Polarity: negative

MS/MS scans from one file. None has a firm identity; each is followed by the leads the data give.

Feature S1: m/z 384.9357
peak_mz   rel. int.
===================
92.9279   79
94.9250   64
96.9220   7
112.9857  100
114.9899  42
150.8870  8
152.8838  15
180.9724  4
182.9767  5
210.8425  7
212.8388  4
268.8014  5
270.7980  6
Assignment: Likely inorganic or metal-containing ion. (p = 0.80)

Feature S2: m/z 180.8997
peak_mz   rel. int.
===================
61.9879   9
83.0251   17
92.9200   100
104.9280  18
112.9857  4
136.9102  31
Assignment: Likely inorganic or metal-containing ion. (p = 0.80)

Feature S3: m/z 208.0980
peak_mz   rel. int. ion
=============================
61.9880   21
69.9376   3
87.9251   1
103.9204  1
119.9393  1
163.0761  2         C10H11O2- (loss of CH3NO)
163.9284  1
178.1006  1
208.0982  100       C11H14NO3- (precursor)
Assignment: Ion formula probably C11H14NO3-. (p = 0.50)

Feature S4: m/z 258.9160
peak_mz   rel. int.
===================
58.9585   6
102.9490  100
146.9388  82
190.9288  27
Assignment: Likely inorganic or metal-containing ion. (p = 0.80)

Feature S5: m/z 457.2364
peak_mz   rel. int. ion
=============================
78.9589   43        O3P-
96.9698   4         H2O4P-
152.9960  100       C3H6O5P-
457.2372  5         C23H38O7P- (precursor)
Assignment: Tentatively the lipid LPA 20:4 (C23H39O7P, [M-H]-). (p = 0.60)

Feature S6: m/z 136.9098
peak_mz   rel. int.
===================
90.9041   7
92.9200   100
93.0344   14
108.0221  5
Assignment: Precursor loses CO2 to 92.9200. Formula: undetermined. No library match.

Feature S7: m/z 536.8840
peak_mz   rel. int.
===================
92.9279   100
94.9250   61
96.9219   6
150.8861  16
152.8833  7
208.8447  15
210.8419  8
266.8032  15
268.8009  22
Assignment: Likely inorganic or metal-containing ion. (p = 0.80)

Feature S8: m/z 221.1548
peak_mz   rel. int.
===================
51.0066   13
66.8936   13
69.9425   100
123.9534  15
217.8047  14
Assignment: Ion formula probably C14H21O2-. Some main peaks are unassigned, so the spectrum may be mixed.

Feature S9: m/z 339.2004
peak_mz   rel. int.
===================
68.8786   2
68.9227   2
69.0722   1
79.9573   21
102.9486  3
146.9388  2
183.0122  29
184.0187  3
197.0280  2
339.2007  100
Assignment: Probably not a sample metabolite as such: calcium adduct ion, CaC13H35N2O3S-. (p = 0.50)

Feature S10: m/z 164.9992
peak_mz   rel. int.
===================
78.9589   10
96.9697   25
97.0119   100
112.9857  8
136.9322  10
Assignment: Likely inorganic or metal-containing ion. (p = 0.65)

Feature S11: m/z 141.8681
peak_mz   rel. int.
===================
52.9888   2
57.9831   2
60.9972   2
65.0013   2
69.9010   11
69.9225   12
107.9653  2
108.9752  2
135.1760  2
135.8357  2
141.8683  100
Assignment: Likely inorganic or metal-containing ion. (p = 0.65)

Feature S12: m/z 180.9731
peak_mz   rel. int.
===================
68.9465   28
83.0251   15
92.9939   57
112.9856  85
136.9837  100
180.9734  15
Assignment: Likely inorganic or metal-containing ion. (p = 0.80)

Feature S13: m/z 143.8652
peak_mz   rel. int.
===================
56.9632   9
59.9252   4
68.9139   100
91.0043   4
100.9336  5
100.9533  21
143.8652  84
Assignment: Likely inorganic or metal-containing ion. (p = 0.65)

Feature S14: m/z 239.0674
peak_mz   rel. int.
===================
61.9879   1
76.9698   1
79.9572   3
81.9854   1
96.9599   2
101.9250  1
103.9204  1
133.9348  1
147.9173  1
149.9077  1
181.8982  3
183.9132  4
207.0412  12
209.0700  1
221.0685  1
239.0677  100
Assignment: Ion formula probably C10H11N2O5-.

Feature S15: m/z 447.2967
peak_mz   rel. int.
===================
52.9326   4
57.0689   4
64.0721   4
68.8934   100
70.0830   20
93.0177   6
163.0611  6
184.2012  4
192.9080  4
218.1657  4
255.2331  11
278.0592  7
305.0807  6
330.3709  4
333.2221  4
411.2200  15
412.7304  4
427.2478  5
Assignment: Ion formula probably C23H43O8-.

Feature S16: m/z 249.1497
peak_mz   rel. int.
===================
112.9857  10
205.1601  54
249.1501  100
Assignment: Precursor loses CO2 to 205.1601. Candidate ion formulas, none certain: C15H21O3-, score 0.71. The first would be C15H22O3 as [M-H]-. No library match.

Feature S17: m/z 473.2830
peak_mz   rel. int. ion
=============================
60.9049   18
62.9636   100
69.0544   18
78.9587   85        O3P-
Assignment: C28H42O4P-; most likely C28H43O4P as [M-H]-. No structure assigned. (p = 0.84).
Ranked candidates for C28H43O4P [M-H]-: CC(C)(C)CC(C)(C)c1ccc(OP(=O)(O)Oc2ccc(C(C)(C)CC(C)(C)C)cc2)cc1 30%; bis(4-octylphenyl) hydrogen phosphate, CCCCCCCCc1ccc(OP(=O)(O)Oc2ccc(CCCCCCCC)cc2)cc1 14%; bis(2,4-ditert-butylphenyl) hydrogen phosphate, CC(C)(C)c1ccc(OP(=O)(O)Oc2ccc(C(C)(C)C)cc2C(C)(C)C)c(C(C)(C)C)c1 12%; something else 44%

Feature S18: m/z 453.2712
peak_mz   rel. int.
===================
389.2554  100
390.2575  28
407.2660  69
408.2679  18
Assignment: Precursor loses CH2O2 to 407.2660, CH2O2 + H2O to 389.2554. Candidate ion formulas, none certain: C21H41O10-, score 0.86; C22H37N4O6-, score 0.09. Assuming C21H41O10-: fragments: 407.2660 C20H39O8-, 389.2554 C20H37O7-. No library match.

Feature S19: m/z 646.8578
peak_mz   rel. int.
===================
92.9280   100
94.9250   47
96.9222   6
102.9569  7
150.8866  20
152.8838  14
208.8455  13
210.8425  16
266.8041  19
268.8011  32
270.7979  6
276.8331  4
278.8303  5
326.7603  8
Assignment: Likely inorganic or metal-containing ion. (p = 0.80)

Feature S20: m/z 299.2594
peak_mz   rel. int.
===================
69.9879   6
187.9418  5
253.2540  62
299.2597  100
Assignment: Precursor loses CH2O2 to 253.2540. Candidate ion formulas, none certain: C18H35O3-, score 0.95. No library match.

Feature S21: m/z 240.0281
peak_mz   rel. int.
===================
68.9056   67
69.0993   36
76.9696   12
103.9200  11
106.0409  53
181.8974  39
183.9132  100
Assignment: Likely inorganic or metal-containing ion. (p = 0.65)

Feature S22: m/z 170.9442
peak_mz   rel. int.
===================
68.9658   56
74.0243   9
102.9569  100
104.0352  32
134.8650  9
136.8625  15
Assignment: Likely inorganic or metal-containing ion. (p = 0.65)

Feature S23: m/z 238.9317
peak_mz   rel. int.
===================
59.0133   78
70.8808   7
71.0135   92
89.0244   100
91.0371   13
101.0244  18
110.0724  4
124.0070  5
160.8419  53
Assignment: Formula: undetermined. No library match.

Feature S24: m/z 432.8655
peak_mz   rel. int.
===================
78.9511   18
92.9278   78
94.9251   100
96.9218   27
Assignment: Likely inorganic or metal-containing ion. (p = 0.65)

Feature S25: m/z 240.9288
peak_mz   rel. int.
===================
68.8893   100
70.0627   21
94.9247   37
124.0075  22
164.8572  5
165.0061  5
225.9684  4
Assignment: Likely inorganic or metal-containing ion. (p = 0.65)
